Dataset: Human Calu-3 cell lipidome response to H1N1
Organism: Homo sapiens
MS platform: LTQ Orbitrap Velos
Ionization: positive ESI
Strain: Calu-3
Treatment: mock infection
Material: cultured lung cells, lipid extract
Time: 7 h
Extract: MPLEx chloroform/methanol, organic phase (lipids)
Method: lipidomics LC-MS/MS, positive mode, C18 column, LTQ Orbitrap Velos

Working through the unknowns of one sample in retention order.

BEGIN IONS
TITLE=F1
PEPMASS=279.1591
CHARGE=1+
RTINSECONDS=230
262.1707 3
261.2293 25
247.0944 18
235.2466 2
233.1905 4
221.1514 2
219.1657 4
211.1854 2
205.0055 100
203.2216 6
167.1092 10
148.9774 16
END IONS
Composition C16H23O4+; not identified further. This scan alone may not settle the call. Much of the strong signal is not assigned to this ion.

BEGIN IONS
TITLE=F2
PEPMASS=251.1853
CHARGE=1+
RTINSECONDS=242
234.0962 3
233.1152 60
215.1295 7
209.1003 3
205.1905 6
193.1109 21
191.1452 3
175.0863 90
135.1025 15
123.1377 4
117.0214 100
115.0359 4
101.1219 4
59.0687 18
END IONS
Composition C12H27O5+; not identified further. This scan alone may not settle the call. Much of the strong signal is not assigned to this ion.

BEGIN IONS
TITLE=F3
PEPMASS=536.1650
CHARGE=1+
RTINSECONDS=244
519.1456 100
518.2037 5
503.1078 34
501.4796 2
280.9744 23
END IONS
Reads as siloxane background ion. This scan alone may not settle the call.

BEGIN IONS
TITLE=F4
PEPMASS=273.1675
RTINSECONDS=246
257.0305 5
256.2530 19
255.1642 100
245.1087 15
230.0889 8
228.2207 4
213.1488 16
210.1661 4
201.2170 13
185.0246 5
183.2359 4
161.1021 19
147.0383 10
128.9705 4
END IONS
Composition C12H26NaO5+; not identified further. Another ion of the same compound would help confirm this. Much of the strong signal is not assigned to this ion.

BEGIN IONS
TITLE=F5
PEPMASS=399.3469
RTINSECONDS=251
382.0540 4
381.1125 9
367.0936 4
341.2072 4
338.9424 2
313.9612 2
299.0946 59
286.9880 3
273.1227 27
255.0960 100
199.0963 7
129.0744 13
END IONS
Composition C24H47O4+; not identified further. This scan alone may not settle the call. Much of the strong signal is not assigned to this ion.

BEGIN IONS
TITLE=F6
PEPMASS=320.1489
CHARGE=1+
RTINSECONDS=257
303.1747 3
302.1234 6
292.9502 2
292.1538 100 C16H22NO4+ loss of CO
274.1830 3
250.2077 14
207.0917 2
178.9976 94
133.0477 36
114.0672 10
END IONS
Composition C17H22NO5+; not identified further. This scan alone may not settle the call.

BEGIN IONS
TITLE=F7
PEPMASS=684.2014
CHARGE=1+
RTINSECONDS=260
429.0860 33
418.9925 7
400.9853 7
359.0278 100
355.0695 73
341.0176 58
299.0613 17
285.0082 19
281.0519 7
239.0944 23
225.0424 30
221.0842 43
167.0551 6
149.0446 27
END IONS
Reads as siloxane background ion.

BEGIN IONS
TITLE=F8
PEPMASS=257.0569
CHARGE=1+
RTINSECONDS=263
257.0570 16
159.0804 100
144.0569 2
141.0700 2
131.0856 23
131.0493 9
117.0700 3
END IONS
Candidate ion formulas, none certain: C11H14O5P+ (score 0.43, explains 96%). Losses from the precursor: H3PO4 to 159.0804. Low-mass fragments fit 131.0856 C10H11+.

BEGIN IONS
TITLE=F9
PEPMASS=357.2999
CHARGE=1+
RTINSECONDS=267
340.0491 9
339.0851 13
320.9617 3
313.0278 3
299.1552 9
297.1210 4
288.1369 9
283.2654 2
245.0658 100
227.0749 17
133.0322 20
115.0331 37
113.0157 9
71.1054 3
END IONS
Composition C21H41O4+; not identified further. This scan alone may not settle the call. Much of the strong signal is not assigned to this ion.

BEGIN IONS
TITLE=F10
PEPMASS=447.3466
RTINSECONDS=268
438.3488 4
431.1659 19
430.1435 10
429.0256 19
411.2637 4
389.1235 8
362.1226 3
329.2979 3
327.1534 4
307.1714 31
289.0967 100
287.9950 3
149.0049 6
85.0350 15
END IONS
Tentative composition C28H47O4+. This scan alone may not settle the call. Much of the strong signal is not assigned to this ion.

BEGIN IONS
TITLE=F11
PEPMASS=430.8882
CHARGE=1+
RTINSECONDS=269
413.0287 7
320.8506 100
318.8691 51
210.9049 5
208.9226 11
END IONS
Reads as inorganic or metal-containing ion.

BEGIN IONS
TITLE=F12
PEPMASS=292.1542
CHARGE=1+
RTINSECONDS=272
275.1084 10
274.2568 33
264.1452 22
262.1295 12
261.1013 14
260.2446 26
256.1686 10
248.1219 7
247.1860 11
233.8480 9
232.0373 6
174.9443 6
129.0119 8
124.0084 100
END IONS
Tentative composition C16H22NO4+. This scan alone may not settle the call. Much of the strong signal is not assigned to this ion.

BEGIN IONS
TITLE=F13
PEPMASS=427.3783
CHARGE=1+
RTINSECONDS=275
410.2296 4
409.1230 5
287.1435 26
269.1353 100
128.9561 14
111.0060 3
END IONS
Composition C26H51O4+; not identified further. This scan alone may not settle the call. Much of the strong signal is not assigned to this ion.

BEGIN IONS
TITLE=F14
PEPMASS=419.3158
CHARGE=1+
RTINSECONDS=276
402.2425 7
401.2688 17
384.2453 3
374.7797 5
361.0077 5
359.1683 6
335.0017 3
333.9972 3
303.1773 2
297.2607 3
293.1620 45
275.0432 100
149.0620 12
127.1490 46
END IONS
Tentative composition C26H43O4+. Much of the strong signal is not assigned to this ion.

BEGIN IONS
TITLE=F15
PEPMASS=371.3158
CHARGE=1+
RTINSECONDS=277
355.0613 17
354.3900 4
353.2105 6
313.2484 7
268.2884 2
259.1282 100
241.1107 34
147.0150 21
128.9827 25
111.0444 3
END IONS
Tentative composition C22H43O4+. This scan alone may not settle the call. Much of the strong signal is not assigned to this ion.

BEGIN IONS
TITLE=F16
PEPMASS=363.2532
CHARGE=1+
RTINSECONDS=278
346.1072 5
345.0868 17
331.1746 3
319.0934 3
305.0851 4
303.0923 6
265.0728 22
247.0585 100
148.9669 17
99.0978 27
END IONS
Composition C22H35O4+; not identified further. This scan alone may not settle the call. Much of the strong signal is not assigned to this ion.

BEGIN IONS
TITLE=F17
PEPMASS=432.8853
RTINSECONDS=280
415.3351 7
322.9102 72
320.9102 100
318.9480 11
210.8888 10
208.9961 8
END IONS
Reads as inorganic or metal-containing ion. This scan alone may not settle the call.

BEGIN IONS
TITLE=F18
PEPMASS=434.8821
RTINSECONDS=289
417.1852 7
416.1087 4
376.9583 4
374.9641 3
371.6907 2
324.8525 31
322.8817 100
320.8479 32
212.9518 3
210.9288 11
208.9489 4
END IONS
Reads as inorganic or metal-containing ion. This scan alone may not settle the call.

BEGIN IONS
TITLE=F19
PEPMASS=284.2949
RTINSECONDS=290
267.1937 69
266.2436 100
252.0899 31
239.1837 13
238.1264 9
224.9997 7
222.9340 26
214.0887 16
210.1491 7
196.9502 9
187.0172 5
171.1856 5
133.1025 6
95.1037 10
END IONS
Tentative composition C18H38NO+. Much of the strong signal is not assigned to this ion.

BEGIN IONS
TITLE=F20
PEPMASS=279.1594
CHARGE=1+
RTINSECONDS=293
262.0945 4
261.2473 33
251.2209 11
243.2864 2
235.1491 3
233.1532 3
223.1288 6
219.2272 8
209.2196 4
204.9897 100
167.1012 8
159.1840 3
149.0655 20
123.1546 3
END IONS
Composition C16H23O4+; not identified further. This scan alone may not settle the call. Much of the strong signal is not assigned to this ion.

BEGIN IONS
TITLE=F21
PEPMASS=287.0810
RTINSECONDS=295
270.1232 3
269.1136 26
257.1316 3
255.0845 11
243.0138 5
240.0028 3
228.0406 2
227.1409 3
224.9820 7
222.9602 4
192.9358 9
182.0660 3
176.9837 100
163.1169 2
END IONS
Tentative composition C9H21O6P2+. This scan alone may not settle the call. Much of the strong signal is not assigned to this ion.

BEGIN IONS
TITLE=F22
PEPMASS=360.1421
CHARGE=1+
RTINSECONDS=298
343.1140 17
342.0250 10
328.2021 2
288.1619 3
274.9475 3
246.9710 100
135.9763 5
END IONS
Tentative composition C17H23NNaO6+. This scan alone may not settle the call. Much of the strong signal is not assigned to this ion.

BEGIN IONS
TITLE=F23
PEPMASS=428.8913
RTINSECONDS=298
370.9619 3
359.0278 12
341.0178 6
318.9214 10
208.9527 58 C3H8Cl2O4P+
149.0445 4
98.9842 100
END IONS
[M+H]+ of C9H15Cl6O4P; probably Tris(1,3-dichloro-2-propyl) phosphate, O=P(OC(CCl)CCl)(OC(CCl)CCl)OC(CCl)CCl or a near isomer.
Possible structures for C9H15Cl6O4P [M+H]+ (probability): 40% Tris(1,3-dichloro-2-propyl) phosphate, O=P(OC(CCl)CCl)(OC(CCl)CCl)OC(CCl)CCl; 60% none of these

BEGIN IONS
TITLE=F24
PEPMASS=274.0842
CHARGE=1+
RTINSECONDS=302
257.0564 18 C11H14O5P+ loss of NH3
246.8466 3
219.0565 5
201.0464 5
196.1115 28
159.0803 100
144.0565 6
141.0698 4 C11H9+
131.0856 20 C10H11+
131.0491 5 C9H7O+
128.9534 23
127.0489 3
105.0701 5 C8H9+
98.9755 3
END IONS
Tentative composition C11H17NO5P+.

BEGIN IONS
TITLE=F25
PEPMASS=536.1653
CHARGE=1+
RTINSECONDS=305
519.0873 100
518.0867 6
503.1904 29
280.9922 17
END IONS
Reads as siloxane background ion. This scan alone may not settle the call.

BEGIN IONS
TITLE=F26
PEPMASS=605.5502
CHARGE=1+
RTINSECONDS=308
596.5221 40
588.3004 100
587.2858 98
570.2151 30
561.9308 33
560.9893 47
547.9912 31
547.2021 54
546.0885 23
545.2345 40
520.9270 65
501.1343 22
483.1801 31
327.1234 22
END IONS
Composition C39H73O4+; not identified further. This scan alone may not settle the call. Much of the strong signal is not assigned to this ion.

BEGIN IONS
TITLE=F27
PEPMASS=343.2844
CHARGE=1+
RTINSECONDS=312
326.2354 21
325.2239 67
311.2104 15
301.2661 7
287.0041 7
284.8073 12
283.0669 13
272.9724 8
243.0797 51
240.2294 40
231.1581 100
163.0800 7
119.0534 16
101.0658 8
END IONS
Tentative composition C20H39O4+. Much of the strong signal is not assigned to this ion.

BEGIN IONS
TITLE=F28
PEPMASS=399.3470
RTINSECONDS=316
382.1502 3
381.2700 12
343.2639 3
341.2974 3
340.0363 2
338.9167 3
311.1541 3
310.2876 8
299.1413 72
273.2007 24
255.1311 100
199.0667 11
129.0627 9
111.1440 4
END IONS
Composition C24H47O4+; not identified further. This scan alone may not settle the call. Much of the strong signal is not assigned to this ion.

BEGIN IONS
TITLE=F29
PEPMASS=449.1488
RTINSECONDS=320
449.1479 28 C19H31O8P2+ (precursor)
393.0854 100 C15H23O8P2+ loss of C4H8
337.0233 34 C11H15O8P2+
260.9920 13 C5H11O8P2+
109.0757 2
END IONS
Tentative composition C19H31O8P2+. This scan alone may not settle the call.
Possible structures for C19H30O8P2 [M+H]+ (probability): 32% CC(C)(C)c1ccc(OP2(=O)OCC3(COP(=O)(O)OC3)CO2)c(C(C)(C)C)c1; 68% none of these
